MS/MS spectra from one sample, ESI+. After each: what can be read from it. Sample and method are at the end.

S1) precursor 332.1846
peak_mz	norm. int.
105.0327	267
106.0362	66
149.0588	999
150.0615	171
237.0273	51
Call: Tentative composition C19H26NO4+. This scan alone may not settle the call. Estimated probability 0.70. RT = 0.9 min.
Peaks: 105.0327 = C7H5O+ | 149.0588 = C9H9O2+

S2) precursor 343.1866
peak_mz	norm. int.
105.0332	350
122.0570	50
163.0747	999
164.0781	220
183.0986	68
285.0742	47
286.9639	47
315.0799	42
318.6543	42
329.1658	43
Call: Tentative composition C21H27O4+. This scan alone may not settle the call. Estimated probability 0.63. RT = 1.7 min.
Peaks: 105.0332 = C7H5O+ | 163.0747 = C10H11O2+ | 183.0986 = C10H15O3+

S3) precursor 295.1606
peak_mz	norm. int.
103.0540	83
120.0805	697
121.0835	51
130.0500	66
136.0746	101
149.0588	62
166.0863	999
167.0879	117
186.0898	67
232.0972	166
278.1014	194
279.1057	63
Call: C15H23N2O4+; most likely C15H22N2O4 as [M+H]+. No structure assigned. Estimated probability 0.77. RT = 1.9 min.
Peaks: 103.0540 = C8H7+ | 120.0805 = C8H10N+ | 130.0500 = C5H8NO3+ | 136.0746 = C8H10NO+ | 149.0588 = C9H9O2+ | 166.0863 = C9H12NO2+ | 186.0898 = C12H12NO+ | 232.0972 = C13H14NO3+ (C2H9NO lost)

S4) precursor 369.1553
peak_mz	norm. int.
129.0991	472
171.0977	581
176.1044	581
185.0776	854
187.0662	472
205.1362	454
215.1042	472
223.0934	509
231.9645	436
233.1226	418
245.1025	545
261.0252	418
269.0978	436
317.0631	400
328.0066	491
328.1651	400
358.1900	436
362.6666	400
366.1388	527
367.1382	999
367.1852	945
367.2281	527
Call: Tentative composition C18H25O8+. This ion alone may not settle the call. RT = 2.2 min

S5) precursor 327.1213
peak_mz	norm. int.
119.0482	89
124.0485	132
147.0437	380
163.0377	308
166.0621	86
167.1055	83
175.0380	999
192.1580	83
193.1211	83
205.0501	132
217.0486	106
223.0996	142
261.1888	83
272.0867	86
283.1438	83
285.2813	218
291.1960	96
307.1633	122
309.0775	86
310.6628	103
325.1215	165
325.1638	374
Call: Tentative composition C19H19O5+. This scan alone may not settle the call. Estimated probability 0.74. RT = 2.6 min.
Peaks: 119.0482 = C8H7O+ | 147.0437 = C9H7O2+ | 163.0377 = C9H7O3+ | 175.0380 = C10H7O3+ | 205.0501 = C11H9O4+ | 217.0486 = C12H9O4+

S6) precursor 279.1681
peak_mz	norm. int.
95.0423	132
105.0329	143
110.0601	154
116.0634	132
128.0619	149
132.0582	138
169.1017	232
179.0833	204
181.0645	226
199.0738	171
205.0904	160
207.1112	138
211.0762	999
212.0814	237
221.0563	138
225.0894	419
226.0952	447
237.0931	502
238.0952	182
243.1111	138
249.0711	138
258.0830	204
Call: Tentative composition C15H23N2O3+. This scan alone may not settle the call. Much of the strong signal is not assigned to this ion. RT = 2.7 min

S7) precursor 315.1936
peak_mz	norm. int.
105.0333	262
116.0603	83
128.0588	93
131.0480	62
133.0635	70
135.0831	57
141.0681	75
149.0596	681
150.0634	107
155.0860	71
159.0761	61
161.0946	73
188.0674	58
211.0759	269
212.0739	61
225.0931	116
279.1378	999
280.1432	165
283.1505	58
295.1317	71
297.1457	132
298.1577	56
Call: Probably not a sample metabolite as such: calcium adduct ion, CaC12H32N2O3Na+. Estimated probability 0.53. RT = 2.7 min

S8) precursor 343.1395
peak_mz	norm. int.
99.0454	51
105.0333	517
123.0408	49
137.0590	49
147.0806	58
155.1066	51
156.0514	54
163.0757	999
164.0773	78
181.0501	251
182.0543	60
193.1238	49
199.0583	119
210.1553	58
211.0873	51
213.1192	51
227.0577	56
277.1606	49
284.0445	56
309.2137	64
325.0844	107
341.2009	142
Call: Tentative composition C17H19N4O4+. This scan alone may not settle the call. Estimated probability 0.79. RT = 2.7 min.
Peaks: 105.0333 = C7H5O+ | 123.0408 = C2H7N2O4+ | 137.0590 = C8H9O2+ | 147.0806 = C10H11O+ | 155.1066 = C9H15O2+ | 163.0757 = C10H11O2+ | 211.0873 = C13H11N2O+

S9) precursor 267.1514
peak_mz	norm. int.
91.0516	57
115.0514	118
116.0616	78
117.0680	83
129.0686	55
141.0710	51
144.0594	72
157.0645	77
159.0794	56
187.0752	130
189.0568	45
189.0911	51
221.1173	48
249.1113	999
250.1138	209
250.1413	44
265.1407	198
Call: Reads as metal adduct ion. Estimated probability 0.63. RT = 2.8 min

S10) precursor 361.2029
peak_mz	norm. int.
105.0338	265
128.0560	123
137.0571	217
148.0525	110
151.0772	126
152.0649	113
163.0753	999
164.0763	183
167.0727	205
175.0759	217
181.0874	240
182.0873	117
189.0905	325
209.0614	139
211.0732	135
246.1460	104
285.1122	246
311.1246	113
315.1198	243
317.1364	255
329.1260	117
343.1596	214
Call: Tentative composition C21H29O5+. Estimated probability 0.58. RT = 2.8 min.
Peaks: 105.0338 = C7H5O+ | 137.0571 = C8H9O2+ | 163.0753 = C10H11O2+ | 175.0759 = C11H11O2+ | 189.0905 = C12H13O2+ | 317.1364 = C18H21O5+ (C3H8 lost)

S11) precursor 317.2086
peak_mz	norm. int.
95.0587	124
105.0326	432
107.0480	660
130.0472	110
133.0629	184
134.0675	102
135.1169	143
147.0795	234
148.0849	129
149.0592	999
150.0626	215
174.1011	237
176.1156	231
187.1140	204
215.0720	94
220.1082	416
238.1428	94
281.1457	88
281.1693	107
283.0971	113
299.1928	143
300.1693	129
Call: Tentative composition C20H29O3+. This scan alone may not settle the call. Estimated probability 0.68. RT = 3.1 min.
Candidates for C20H28O3 [M+H]+, with the chance of each: CC(C)c1cc(C=O)c(C2(C)CCCC(C)(C)C2C=O)cc1O 0.24 | none of these 0.76
Peaks: 105.0326 = C7H5O+ | 107.0480 = C7H7O+ | 133.0629 = C9H9O+ | 135.1169 = C10H15+ | 147.0795 = C10H11O+ | 149.0592 = C9H9O2+

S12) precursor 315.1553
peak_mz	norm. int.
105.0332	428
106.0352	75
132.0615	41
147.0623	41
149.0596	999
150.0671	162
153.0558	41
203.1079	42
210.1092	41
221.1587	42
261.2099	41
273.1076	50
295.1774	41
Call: Tentative composition C17H24NaO4+. Estimated probability 0.54. RT = 3.1 min.
Candidates for C17H24O4 [M+Na]+, with the chance of each: 2-octanoyloxyethyl benzoate, CCCCCCCC(=O)OCCOC(=O)c1ccccc1 0.19 | 2-(2-ethylhexanoyloxy)ethyl benzoate, CCCCC(CC)C(=O)OCCOC(=O)c1ccccc1 0.05 | none of these 0.76
Peaks: 105.0332 = C7H5O+ | 149.0596 = C9H9O2+ | 203.1079 = C13H15O2+ | 273.1076 = C14H18NaO4+ (C3H6 lost)

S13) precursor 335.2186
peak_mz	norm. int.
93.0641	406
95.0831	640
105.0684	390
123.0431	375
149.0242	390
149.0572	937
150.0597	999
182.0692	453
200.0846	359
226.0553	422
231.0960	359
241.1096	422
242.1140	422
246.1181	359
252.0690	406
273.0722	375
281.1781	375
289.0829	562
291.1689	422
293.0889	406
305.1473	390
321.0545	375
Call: Tentative composition C18H32NaO4+. This ion alone may not settle the call. RT = 3.2 min

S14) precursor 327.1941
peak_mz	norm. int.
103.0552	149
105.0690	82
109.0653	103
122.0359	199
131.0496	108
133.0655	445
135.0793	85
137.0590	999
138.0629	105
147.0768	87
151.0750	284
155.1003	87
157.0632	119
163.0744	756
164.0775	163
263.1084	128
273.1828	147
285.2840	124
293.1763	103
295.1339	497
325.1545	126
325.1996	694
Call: Tentative composition C21H27O3+. This ion alone may not settle the call. Estimated probability 0.62. RT = 3.2 min.
Peaks: 103.0552 = C8H7+ | 105.0690 = C8H9+ | 109.0653 = C7H9O+ | 131.0496 = C9H7O+ | 133.0655 = C9H9O+ | 135.0793 = C9H11O+ | 137.0590 = C8H9O2+ | 151.0750 = C9H11O2+ | 157.0632 = C11H9O+ | 163.0744 = C10H11O2+ | 273.1828 = C18H25O2+ (C3H2O lost)

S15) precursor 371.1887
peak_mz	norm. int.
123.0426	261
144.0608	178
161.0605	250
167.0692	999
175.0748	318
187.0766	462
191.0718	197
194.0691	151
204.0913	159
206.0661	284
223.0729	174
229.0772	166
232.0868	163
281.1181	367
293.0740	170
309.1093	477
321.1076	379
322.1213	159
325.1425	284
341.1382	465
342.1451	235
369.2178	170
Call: Tentative composition C22H27O5+. This scan alone may not settle the call. Estimated probability 0.73. RT = 3.3 min.
Peaks: 123.0426 = C7H7O2+ | 161.0605 = C10H9O2+ | 167.0692 = C9H11O3+ | 175.0748 = C11H11O2+ | 223.0729 = C15H11O2+ | 281.1181 = C18H17O3+ (C4H10O2 lost) | 309.1093 = C19H17O4+ (C3H10O lost) | 325.1425 = C20H21O4+ (C2H6O lost) | 341.1382 = C20H21O5+ (C2H6 lost)

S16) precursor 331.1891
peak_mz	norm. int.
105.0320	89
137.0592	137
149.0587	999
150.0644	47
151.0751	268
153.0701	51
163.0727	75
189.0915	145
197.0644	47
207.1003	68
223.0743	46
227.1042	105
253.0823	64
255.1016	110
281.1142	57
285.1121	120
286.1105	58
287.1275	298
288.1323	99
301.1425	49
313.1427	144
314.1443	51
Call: Tentative composition C20H27O4+. This scan alone may not settle the call. Estimated probability 0.63. RT = 3.3 min.
Peaks: 105.0320 = C7H5O+ | 137.0592 = C8H9O2+ | 149.0587 = C9H9O2+ | 151.0751 = C9H11O2+ | 153.0701 = C12H9+ | 163.0727 = C10H11O2+ | 189.0915 = C12H13O2+ | 207.1003 = C12H15O3+ | 227.1042 = C15H15O2+ | 287.1275 = C17H19O4+ (C3H8 lost) | 301.1425 = C18H21O4+ (C2H6 lost)

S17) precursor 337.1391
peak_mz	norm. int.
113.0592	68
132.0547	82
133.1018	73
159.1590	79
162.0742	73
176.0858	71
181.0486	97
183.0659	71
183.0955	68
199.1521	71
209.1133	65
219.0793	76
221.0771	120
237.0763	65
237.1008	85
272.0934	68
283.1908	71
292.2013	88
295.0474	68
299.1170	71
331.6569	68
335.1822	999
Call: Tentative composition C19H22NaO4+. This ion alone may not settle the call. RT = 3.3 min

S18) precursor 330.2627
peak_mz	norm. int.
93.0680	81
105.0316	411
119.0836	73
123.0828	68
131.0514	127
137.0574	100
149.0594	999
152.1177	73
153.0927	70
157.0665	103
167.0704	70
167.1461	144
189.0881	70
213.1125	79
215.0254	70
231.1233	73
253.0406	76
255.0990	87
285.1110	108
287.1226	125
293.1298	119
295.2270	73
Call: Tentative composition C18H36NO4+. Estimated probability 0.69. RT = 3.4 min.
Peaks: 93.0680 = C7H9+ | 105.0316 = C7H5O+ | 119.0836 = C9H11+ | 137.0574 = C8H9O2+ | 149.0594 = C9H9O2+ | 167.0704 = C9H11O3+ | 295.2270 = C18H31O3+ (H2O + NH3 lost)

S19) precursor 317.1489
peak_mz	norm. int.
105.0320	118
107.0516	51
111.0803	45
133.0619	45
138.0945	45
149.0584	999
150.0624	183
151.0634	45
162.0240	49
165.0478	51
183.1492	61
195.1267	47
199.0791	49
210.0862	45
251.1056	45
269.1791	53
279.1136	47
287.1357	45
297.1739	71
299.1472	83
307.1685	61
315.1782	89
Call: C17H21N2O4+; most likely C17H20N2O4 as [M+H]+. No structure assigned. This scan alone may not settle the call. Estimated probability 0.71. RT = 3.6 min.
Peaks: 105.0320 = C7H5O+ | 111.0803 = C7H11O+ | 133.0619 = C4H9N2O3+ | 149.0584 = C9H9O2+ | 287.1357 = C16H19N2O3+ (CH2O lost)

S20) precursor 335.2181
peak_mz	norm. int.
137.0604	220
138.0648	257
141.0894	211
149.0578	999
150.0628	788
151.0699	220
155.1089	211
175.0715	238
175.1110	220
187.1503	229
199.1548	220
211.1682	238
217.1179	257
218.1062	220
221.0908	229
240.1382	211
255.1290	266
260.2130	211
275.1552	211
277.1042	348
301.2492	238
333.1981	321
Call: Tentative composition C20H31O4+. This scan alone may not settle the call. RT = 3.7 min

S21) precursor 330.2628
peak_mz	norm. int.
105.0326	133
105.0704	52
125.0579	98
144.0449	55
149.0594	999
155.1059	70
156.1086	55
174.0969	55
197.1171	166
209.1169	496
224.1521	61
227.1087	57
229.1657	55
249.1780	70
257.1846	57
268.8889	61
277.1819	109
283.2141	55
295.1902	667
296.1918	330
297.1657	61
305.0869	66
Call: Tentative composition C18H36NO4+. Much of the strong signal is not assigned to this ion. RT = 3.8 min

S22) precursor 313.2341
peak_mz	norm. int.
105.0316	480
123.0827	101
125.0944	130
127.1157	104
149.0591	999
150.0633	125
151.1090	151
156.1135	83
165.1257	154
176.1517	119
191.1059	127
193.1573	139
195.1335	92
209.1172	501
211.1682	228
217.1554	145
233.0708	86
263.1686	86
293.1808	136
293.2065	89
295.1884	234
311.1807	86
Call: Tentative composition C18H33O4+. This scan alone may not settle the call. Estimated probability 0.77. RT = 3.8 min.
Peaks: 105.0316 = C7H5O+ | 125.0944 = C8H13O+ | 149.0591 = C9H9O2+ | 151.1090 = C10H15O+ | 165.1257 = C11H17O+ | 193.1573 = C13H21O+ | 211.1682 = C13H23O2+ | 217.1554 = C15H21O+ (C3H12O3 lost)

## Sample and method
Sample origin: Homo sapiens
MS platform: maXis
Study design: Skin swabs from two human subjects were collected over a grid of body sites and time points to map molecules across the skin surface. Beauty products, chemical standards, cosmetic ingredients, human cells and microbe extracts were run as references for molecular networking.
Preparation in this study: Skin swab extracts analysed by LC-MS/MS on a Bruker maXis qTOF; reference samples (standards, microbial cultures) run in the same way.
Run details: material: skin swab
Dataset: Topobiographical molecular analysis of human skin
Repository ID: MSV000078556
